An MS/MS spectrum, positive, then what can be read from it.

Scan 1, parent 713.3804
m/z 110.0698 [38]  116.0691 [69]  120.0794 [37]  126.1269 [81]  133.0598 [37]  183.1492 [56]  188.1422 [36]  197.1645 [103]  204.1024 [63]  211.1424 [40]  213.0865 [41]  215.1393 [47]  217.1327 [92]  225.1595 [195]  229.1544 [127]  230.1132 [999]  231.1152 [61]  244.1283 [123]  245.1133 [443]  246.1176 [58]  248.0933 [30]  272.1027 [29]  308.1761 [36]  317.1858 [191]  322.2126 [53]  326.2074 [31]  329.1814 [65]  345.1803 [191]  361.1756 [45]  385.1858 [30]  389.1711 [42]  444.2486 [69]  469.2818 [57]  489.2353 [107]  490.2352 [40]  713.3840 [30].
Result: Fragments with one fitting formula: 126.1269 C8H16N+, 116.0691 C5H10NO2+. No formula scored well. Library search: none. RT = 361 s

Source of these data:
Source: Photorhabdus or Xenorhabdus
Acquired on: impact
Study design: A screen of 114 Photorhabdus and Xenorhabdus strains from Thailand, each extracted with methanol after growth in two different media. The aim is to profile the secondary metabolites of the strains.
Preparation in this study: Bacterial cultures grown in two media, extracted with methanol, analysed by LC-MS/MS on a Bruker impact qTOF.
Method: Bruker impact qTOF LC-MS/MS
Material: bacterial culture extract
Extract: methanol
Data set: PhotoXeno Thai screen
Repository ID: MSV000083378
